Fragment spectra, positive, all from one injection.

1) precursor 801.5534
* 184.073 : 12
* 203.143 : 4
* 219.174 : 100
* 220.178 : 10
Best ion formula, uncertain: C48H73N4O6+. Another ion of the same compound would help confirm this. (p = 0.61). It comes off at 306 s.

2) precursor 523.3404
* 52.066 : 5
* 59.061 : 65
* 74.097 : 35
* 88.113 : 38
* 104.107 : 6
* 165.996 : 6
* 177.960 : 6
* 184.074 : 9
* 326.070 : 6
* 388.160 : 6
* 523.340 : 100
Composition C28H52KO6+; not identified further. Another ion of the same compound would help confirm this. Some main peaks are unassigned, so the spectrum may be mixed. It comes off at 311 s.

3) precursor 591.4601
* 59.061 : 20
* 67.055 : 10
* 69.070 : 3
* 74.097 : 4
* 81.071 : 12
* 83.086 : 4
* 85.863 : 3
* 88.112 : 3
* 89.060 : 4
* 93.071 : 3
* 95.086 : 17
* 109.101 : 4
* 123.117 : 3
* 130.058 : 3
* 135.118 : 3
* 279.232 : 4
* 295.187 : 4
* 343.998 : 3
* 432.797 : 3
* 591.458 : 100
Low-mass fragments fit 109.101 C8H13+, 95.086 C7H11+, 89.060 C4H9O2+, 83.086 C6H11+, 81.071 C6H9+, 74.097 C4H12N+, 67.055 C5H7+, 59.061 C2H7N2+. Possible markers: 89.060 (polyethylene glycol unit). No confident formula. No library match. It comes off at 312 s.

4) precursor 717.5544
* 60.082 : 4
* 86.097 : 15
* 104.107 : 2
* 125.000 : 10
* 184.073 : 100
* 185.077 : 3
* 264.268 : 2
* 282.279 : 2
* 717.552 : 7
Peaks explained: 184.073 C5H15NO4P+, 125.000 C2H6O4P+, 86.097 C5H12N+. Best ion formula, uncertain: C39H78N2O7P+. It comes off at 315 s.

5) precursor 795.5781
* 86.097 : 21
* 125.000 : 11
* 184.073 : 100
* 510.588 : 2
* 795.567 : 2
Probably PC 33:1;O2, C41H80NO10P, as [M+NH4]+. (p = 0.77). It comes off at 324 s.

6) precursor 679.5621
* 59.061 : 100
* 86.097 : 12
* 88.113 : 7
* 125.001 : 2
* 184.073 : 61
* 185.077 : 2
Low-mass fragments fit 88.113 C5H14N+, 86.097 C5H12N+, 59.061 C2H7N2+. No confident formula. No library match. It comes off at 333 s.

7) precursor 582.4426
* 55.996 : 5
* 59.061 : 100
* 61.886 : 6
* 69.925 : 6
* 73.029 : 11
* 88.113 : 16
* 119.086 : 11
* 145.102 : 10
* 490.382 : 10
Low-mass fragments fit 145.102 C11H13+, 119.086 C9H11+, 88.113 C5H14N+, 73.029 C3H5O2+, 59.061 C2H7N2+. No confident formula. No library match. It comes off at 333 s.

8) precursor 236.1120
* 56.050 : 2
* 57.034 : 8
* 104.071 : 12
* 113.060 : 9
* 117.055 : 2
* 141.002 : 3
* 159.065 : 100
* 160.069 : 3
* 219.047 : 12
Precursor loses C5H8O4 to 104.071. [M+NH4]+ of C9H14O6; probably triacetin, CC(=O)OCC(COC(C)=O)OC(C)=O or a near isomer. (p = 0.84). It comes off at 341 s.
Structure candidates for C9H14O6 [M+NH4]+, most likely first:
  triacetin, CC(=O)OCC(COC(C)=O)OC(C)=O, p=42%
  1,1-diacetyloxypropan-2-yl acetate, CC(=O)OC(C)C(OC(C)=O)OC(C)=O, p=4%
  none of these, p=54%

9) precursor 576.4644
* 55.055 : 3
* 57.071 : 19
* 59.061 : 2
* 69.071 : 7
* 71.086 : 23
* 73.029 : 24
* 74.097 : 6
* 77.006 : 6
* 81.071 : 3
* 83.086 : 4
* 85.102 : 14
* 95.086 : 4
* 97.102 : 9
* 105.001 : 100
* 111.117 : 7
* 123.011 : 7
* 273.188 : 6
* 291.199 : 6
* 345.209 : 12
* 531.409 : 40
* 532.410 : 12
Precursor loses C2H7N to 531.409. Likely formula C32H62O5S ([M+NH4]+, ion C32H66NO5S+). Class: Carboxylic acids and derivatives. (p = 0.90). It comes off at 351 s.
Structure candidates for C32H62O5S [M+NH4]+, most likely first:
  CCCCCCCCCCCCCCOC(=O)CCS(=O)CCC(=O)OCCCCCCCCCCCC (in silico), p=20%
  none of these, p=80%

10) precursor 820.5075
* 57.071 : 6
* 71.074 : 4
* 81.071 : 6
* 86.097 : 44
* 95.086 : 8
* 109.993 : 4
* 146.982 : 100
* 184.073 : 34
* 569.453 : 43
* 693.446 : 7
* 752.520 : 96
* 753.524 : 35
Low-mass fragments fit 95.086 C7H11+, 86.097 C5H12N+, 81.071 C6H9+, 57.071 C4H9+. No confident formula. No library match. It comes off at 360 s.

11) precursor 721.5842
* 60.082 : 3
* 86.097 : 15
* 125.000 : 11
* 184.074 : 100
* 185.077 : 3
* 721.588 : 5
Low-mass fragments fit 86.097 C5H12N+. Ranked ion formulas (unconfirmed): C39H82N2O7P+ (100% of fragment height). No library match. It comes off at 368 s.

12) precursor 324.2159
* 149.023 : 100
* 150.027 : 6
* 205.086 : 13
Tentatively 2-O-(3-methylbutyl) 1-O-pentyl benzene-1,2-dicarboxylate, CCCCCOC(=O)c1ccccc1C(=O)OCCC(C)C or a related isomer (C18H26O4, [M+NH4]+). Class: Benzene and substituted derivatives. (p = 0.51). It comes off at 387 s.

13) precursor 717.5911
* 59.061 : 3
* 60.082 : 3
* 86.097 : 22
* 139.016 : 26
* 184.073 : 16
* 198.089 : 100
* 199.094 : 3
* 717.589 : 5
Likely formula C40H82N2O6P ([M]+, ion C40H82N2O6P+). (p = 0.72). It comes off at 398 s.

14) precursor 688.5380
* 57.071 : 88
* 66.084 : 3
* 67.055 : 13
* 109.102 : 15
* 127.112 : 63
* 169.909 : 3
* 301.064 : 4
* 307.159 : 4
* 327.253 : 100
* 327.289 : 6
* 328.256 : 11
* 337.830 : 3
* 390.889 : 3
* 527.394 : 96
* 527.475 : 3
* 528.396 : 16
Tentatively CCCCCCCC(=O)OCC(COCC(COC(=O)CCCCCCC)OC(=O)CCCCCCC)OC(=O)CCCCCCC (C38H70O9, [M+NH4]+). Class: Glycerolipids. (p = 0.56). It comes off at 430 s.
Structure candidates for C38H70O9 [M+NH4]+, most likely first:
  CCCCCCCC(=O)OCC(COCC(COC(=O)CCCCCCC)OC(=O)CCCCCCC)OC(=O)CCCCCCC, p=56%
  CCCCCCCC(=O)OCC(O)CC(CCCCCC)C(=O)OC(COC(=O)CCCCCCC)COC(=O)CCCCCCC, p=5%
  none of these, p=39%

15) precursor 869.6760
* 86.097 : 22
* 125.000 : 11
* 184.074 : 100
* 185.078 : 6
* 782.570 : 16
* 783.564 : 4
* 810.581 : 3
Assigned ions: 782.570 C44H81NO8P+, 184.074 C5H15NO4P+, 125.000 C2H6O4P+, 86.097 C5H12N+. Best ion formula, uncertain: C49H94N2O8P+. (p = 0.66). It comes off at 432 s.

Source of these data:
Species: Homo sapiens
This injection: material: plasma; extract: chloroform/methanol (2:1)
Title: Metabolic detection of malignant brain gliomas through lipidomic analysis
